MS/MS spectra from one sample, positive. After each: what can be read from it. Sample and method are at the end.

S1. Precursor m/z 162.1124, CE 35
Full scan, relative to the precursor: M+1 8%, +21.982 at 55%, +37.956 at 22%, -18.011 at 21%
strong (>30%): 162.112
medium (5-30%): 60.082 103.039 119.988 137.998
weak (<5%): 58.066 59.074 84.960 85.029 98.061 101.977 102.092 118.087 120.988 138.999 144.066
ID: The ion is C7H16NO3+. Retention 43 s.
Peaks: m/z 58.066 C3H8N+; m/z 60.082 C3H10N+; m/z 85.029 C4H5O2+ loss of C3H11NO; m/z 98.061 C5H8NO+ loss of C2H8O2; m/z 102.092 C5H12NO+ loss of C2H4O2; m/z 103.039 C4H7O3+ loss of C3H9N; m/z 118.087 C5H12NO2+ loss of C2H4O; m/z 162.112 precursor

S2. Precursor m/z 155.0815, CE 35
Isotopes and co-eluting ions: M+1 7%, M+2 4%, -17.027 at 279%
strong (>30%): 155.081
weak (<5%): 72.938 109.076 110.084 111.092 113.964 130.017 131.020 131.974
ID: Ion C7H11N2O2+, likely [M+H]+ of C7H10N2O2; structure open. Retention 45 s.

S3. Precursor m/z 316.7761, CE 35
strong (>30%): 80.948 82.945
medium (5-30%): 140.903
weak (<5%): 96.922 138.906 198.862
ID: Likely inorganic or metal-containing ion. Retention 42 s.

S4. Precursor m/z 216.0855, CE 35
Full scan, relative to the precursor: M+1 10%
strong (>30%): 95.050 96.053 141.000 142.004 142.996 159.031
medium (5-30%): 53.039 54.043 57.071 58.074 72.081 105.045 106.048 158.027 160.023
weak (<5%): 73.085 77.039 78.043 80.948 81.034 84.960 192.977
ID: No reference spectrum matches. No confident formula. Precursor loses C4H8 to 160.023. Retention 52 s.

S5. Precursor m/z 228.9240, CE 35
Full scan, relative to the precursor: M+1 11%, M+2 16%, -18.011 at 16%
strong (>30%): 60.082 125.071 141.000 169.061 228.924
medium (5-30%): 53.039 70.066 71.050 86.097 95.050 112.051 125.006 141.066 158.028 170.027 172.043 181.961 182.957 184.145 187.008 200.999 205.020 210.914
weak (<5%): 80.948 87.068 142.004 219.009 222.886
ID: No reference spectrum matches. No confident formula. Retention 52 s.

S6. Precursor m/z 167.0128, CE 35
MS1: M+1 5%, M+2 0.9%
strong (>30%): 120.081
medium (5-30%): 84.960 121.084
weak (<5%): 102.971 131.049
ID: Probably not a sample metabolite as such: calcium adduct ion, CaC5H7N2O2+. This scan alone may not settle the call. Retention 68 s.

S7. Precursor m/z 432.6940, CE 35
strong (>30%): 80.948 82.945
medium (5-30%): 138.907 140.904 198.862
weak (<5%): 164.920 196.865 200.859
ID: Likely inorganic or metal-containing ion. Retention 48 s.

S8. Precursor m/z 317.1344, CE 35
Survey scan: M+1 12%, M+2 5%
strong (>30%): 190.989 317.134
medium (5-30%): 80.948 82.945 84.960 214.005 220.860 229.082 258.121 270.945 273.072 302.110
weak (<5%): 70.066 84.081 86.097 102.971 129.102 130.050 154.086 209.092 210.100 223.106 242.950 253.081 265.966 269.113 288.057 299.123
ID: Tentative composition C13H21N2O7+. This spectrum alone may not be enough to confirm it. Retention 58 s.

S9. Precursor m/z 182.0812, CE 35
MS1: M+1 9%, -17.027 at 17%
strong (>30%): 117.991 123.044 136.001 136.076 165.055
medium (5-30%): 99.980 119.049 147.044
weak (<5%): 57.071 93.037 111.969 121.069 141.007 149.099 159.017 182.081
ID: Likely Tyrosine, NC(Cc1ccc(O)cc1)C(=O)O (C9H11NO3, [M+H]+). Class: Carboxylic acids and derivatives. Retention 60 s.
Peaks: m/z 119.049 C8H7O+ loss of CH5NO2; m/z 123.044 C7H7O2+ loss of C2H5NO; m/z 136.076 C8H10NO+ tyrosine immonium; m/z 147.044 C9H7O2+ loss of H2O + NH3; m/z 165.055 C9H9O3+ loss of NH3; m/z 182.081 precursor
Possible structures for C9H11NO3 [M+H]+ (probability): Tyrosine, NC(Cc1ccc(O)cc1)C(=O)O (0.87); not listed (0.13)

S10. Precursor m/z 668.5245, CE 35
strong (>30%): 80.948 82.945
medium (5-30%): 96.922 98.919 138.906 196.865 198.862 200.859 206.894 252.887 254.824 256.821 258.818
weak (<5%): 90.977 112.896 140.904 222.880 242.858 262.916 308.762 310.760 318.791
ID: Likely inorganic or metal-containing ion. The spectrum may be mixed. Retention 42 s.

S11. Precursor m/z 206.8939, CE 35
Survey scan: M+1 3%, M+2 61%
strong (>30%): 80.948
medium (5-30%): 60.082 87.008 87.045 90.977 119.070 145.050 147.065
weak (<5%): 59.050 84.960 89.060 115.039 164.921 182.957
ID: Likely inorganic or metal-containing ion. Retention 47 s.

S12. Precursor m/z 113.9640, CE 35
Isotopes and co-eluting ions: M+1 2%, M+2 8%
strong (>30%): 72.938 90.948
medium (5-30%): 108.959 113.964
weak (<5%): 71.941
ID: Probably not a sample metabolite as such: iron adduct ion, FeC2H4NO+. Retention 69 s.

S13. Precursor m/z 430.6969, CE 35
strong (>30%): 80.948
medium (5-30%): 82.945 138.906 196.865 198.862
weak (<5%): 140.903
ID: Likely inorganic or metal-containing ion. Retention 48 s.

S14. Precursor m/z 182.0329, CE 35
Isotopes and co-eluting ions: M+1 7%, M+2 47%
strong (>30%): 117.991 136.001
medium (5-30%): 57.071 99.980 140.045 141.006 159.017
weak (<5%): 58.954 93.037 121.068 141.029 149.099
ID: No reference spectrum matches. No confident formula. Retention 51 s.

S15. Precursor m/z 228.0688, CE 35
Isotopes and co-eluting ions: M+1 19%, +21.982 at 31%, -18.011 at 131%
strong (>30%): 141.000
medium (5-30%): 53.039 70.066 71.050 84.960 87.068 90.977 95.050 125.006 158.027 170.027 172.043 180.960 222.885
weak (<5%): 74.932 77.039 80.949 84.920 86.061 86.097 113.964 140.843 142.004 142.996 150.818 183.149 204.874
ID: Ion C10H14NO3S+, likely [M+H]+ of C10H13NO3S; structure open. Class: Benzene and substituted derivatives. Retention 65 s.
Peaks: m/z 53.039 C4H5+; m/z 70.066 C4H8N+; m/z 71.050 C4H7O+; m/z 95.050 C6H7O+; m/z 125.006 C6H5OS+; m/z 141.000 C6H5O2S+ loss of C4H9NO; m/z 158.027 C6H8NO2S+ loss of C4H6O; m/z 170.027 C7H8NO2S+ loss of C3H6O; m/z 172.043 C7H10NO2S+ loss of C3H4O
Possible structures for C10H13NO3S [M+H]+ (probability): N-(3-oxobutyl)benzenesulfonamide, CC(=O)CCNS(=O)(=O)c1ccccc1 (0.36); N-(4-oxobutyl)benzenesulfonamide, O=CCCCNS(=O)(=O)c1ccccc1 (0.06); not listed (0.58)

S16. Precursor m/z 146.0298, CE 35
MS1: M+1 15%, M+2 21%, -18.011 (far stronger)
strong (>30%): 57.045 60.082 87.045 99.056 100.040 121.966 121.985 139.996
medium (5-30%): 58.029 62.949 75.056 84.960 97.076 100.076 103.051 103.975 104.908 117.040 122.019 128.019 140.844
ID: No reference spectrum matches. No confident formula. Retention 44 s.

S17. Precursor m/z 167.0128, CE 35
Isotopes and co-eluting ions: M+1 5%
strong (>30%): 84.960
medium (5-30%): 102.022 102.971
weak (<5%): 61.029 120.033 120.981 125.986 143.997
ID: Probably not a sample metabolite as such: calcium adduct ion, CaC5H7N2O2+. Retention 45 s.

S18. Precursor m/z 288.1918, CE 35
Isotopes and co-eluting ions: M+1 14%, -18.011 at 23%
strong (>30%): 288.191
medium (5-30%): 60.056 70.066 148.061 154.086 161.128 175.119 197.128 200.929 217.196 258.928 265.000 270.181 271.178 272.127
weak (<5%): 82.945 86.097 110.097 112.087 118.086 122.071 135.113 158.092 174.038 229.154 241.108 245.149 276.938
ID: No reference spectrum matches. No confident formula. Precursor loses H2O to 270.181, C3H9NO2 to 197.128. Retention 55 s.

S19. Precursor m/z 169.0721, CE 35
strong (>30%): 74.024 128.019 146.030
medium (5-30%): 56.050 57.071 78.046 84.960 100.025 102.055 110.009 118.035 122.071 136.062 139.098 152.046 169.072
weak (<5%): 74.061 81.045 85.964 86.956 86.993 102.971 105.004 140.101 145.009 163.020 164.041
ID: Tentative composition C6H9N4O2+. The spectrum may be mixed. Retention 50 s.

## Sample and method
Instrument: Thermo Q Exactive HF hybrid Orbitrap
Study design: Particulate metabolites were measured in surface seawater near the Hawaiian coast during a volcanic eruption. Stations differ in impact from lava-driven upwelling, with one station inside a phytoplankton bloom and another oligotrophic. The study asks how community metabolism differs between them.
Run type: pooled QC
Run details: material: Phytoplankton
Title: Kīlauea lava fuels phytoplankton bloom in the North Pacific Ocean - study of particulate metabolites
